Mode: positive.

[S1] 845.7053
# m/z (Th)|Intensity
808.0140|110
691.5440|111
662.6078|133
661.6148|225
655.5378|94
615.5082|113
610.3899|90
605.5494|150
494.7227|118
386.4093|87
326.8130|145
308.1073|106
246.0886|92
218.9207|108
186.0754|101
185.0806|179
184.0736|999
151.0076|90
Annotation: Tentatively the lipid PC O-40:2 (C48H94NO7P, [M+NH4]+). A better scan would help confirm this. Confidence 0.69. Retention time: 801 s.
Peak formulas, by exact mass: 662.6078 C42H80NO4+ | 661.6148 C43H81O4+ | 615.5082 C36H72O5P+ | 185.0806 C9H13O4+

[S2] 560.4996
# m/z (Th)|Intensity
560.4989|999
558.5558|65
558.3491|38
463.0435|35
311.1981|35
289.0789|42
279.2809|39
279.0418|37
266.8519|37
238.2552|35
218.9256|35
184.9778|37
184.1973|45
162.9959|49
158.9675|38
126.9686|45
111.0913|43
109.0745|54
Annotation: Ion formula C34H67NNaO3+; adduct and structure open. This ion alone may not settle the call. Retention time: 756 s.

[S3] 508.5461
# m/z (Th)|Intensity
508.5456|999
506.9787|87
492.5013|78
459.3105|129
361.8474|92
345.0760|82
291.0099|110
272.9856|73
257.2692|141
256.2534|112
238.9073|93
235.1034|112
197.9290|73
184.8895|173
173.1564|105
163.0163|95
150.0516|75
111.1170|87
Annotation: Best ion formula, uncertain: C34H70NO+. A better scan would help confirm this. Retention time: 798 s.

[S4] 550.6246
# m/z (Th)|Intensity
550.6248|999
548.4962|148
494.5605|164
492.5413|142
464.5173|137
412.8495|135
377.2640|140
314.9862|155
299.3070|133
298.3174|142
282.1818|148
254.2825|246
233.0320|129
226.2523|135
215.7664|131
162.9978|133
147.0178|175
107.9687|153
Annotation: Best ion formula, uncertain: C38H80N+. A better scan would help confirm this. Some main peaks are unassigned, so the spectrum may be mixed. Retention time: 752 s.

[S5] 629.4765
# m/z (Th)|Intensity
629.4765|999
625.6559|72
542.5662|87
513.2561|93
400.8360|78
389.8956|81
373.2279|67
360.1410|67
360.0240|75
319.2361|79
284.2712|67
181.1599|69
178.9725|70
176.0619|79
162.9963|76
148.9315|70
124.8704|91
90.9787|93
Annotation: Best ion formula, uncertain: C37H66NaO6+. This ion alone may not settle the call. Retention time: 672 s.

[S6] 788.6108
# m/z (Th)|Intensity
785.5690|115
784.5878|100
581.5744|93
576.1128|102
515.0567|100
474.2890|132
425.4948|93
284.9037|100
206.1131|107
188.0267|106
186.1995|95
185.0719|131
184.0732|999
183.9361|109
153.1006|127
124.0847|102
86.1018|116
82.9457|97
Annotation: Best ion formula, uncertain: C44H87NO8P+. Confidence 0.58. Retention time: 758 s.
Peak formulas, by exact mass: 184.0732 C5H15NO4P+

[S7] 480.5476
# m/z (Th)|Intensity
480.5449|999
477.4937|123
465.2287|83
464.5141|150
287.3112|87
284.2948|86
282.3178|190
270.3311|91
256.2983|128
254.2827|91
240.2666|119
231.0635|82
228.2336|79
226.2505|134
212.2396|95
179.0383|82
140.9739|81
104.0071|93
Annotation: Best ion formula, uncertain: C33H70N+. A better scan would help confirm this. Retention time: 719 s.

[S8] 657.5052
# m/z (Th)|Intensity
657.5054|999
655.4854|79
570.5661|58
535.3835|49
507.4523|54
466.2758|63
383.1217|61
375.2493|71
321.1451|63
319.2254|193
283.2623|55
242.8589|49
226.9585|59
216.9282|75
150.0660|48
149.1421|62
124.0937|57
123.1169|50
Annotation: Best ion formula, uncertain: C39H70NaO6+. This ion alone may not settle the call. Retention time: 712 s.

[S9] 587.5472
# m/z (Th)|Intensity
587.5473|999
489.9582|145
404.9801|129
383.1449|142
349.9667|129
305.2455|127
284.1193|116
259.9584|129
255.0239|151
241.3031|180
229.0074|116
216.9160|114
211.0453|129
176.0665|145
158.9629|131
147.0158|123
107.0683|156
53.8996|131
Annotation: Ion formula C36H72N2NaO2+; adduct and structure open. This ion alone may not settle the call. Some main peaks are unassigned, so the spectrum may be mixed. Retention time: 692 s.

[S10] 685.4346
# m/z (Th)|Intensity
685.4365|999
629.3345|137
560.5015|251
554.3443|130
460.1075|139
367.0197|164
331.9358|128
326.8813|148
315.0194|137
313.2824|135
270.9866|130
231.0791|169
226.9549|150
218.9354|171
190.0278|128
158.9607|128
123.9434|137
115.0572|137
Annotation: Ion formula C42H63NaO4P+; adduct and structure open. This ion alone may not settle the call. Some main peaks are unassigned, so the spectrum may be mixed. Retention time: 770 s.

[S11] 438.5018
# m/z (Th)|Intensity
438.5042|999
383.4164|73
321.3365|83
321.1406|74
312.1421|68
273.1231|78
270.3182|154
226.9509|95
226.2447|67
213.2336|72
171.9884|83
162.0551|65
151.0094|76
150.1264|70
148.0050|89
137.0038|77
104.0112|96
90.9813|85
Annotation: Best ion formula, uncertain: C30H64N+. A better scan would help confirm this. Retention time: 732 s.

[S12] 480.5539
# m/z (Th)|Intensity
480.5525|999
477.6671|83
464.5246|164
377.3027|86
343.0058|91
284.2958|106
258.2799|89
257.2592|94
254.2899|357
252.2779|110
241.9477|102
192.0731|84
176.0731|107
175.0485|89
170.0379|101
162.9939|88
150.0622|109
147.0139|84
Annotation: Best ion formula, uncertain: C33H70N+. A better scan would help confirm this. Some main peaks are unassigned, so the spectrum may be mixed. Retention time: 780 s.

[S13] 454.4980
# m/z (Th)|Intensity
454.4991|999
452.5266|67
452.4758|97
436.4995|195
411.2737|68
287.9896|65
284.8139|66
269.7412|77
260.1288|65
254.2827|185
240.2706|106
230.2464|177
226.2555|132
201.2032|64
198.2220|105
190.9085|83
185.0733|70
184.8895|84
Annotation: Best ion formula, uncertain: C30H64NO+. Retention time: 770 s.

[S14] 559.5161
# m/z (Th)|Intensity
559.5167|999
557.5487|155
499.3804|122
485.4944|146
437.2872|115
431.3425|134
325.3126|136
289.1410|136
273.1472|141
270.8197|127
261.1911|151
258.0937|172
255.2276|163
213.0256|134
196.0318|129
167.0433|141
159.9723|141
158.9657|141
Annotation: Best ion formula, uncertain: C34H68N2NaO2+. This ion alone may not settle the call. Retention time: 663 s.

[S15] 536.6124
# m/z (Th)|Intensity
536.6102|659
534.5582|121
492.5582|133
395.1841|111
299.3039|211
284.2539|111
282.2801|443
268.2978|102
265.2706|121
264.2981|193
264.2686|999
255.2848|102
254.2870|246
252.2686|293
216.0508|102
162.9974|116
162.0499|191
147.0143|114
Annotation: Best ion formula, uncertain: C37H78N+. Retention time: 766 s.

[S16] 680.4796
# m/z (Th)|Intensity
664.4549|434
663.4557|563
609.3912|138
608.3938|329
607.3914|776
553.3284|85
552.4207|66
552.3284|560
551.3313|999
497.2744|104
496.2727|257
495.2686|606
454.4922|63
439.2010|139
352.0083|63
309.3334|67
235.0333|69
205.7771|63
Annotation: [M+NH4]+ of C42H63O4P, probably Tris(2,4-di-tert-butylphenyl)phosphate, CC(C)(C)c1ccc(OP(=O)(Oc2ccc(C(C)(C)C)cc2C(C)(C)C)Oc2ccc(C(C)(C)C)cc2C(C)(C)C)c(C(C)(C)C)c1. Class: Organic phosphoric acids and derivatives. Confidence 0.80. Retention time: 773 s.
Peak formulas, by exact mass: 663.4557 C42H64O4P+ loss of NH3 | 607.3914 C38H56O4P+ loss of C4H11N | 551.3313 C34H48O4P+ | 439.2010 C26H32O4P+
Possible structures for C42H63O4P [M+NH4]+ (probability): Tris(2,4-di-tert-butylphenyl)phosphate, CC(C)(C)c1ccc(OP(=O)(Oc2ccc(C(C)(C)C)cc2C(C)(C)C)Oc2ccc(C(C)(C)C)cc2C(C)(C)C)c(C(C)(C)C)c1: 80% | not listed: 20%

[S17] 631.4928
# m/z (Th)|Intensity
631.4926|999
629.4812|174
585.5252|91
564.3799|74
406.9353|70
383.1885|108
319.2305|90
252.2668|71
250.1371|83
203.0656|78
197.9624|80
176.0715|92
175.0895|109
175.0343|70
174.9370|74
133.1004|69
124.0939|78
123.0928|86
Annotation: Best ion formula, uncertain: C39H67O6+. A better scan would help confirm this. Retention time: 697 s.

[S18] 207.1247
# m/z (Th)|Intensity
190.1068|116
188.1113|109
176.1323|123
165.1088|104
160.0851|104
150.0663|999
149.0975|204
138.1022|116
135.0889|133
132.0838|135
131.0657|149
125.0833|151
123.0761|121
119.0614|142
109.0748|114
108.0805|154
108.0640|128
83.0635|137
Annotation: Best ion formula, uncertain: C10H15N4O+. The call may need more than this one scan. Retention time: 679 s.

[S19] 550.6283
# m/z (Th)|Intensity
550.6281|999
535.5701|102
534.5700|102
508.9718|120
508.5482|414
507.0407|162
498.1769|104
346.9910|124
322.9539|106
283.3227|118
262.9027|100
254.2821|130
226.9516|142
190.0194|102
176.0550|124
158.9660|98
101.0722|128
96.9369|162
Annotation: Best ion formula, uncertain: C38H80N+. Some main peaks are unassigned, so the spectrum may be mixed. Retention time: 785 s.

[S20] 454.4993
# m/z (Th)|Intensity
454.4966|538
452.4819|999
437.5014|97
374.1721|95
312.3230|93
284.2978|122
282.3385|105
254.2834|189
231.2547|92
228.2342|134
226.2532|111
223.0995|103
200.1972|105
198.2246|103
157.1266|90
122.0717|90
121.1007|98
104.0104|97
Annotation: Best ion formula, uncertain: C30H64NO+. A better scan would help confirm this. Retention time: 675 s.

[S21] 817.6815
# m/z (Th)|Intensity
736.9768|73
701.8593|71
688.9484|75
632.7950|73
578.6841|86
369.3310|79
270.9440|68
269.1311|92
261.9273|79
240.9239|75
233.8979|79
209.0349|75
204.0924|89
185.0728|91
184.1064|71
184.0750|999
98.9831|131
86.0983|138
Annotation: Probably PC O-38:2, C46H90NO7P, as [M+NH4]+. Confidence 0.75. Retention time: 808 s.
Peak formulas, by exact mass: 184.0750 C12H10NO+ | 98.9831 H4O4P+

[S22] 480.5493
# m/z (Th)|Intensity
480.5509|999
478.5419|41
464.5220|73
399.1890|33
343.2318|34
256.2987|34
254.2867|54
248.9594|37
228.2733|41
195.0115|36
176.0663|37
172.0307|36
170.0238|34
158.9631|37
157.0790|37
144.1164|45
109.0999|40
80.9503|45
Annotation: Best ion formula, uncertain: C33H70N+. Retention time: 749 s.

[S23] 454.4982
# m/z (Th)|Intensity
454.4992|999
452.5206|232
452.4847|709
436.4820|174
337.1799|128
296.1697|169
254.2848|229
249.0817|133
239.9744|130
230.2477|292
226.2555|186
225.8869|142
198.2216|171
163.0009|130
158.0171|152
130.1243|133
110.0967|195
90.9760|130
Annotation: Best ion formula, uncertain: C30H64NO+. Retention time: 704 s.

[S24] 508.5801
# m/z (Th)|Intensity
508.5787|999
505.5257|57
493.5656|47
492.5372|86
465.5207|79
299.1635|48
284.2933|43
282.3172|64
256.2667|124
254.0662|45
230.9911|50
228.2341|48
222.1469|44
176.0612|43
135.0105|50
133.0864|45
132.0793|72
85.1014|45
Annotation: Best ion formula, uncertain: C35H74N+. A better scan would help confirm this. Retention time: 726 s.

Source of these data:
Source given for the study: Homo sapiens
Instrument: maXis
Preparation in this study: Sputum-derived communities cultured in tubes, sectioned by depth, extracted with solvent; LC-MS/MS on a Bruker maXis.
Material: sputum culture section
Treatment: untreated
Title: 3D WinCF Tubes
Tags: cystic fibrosis
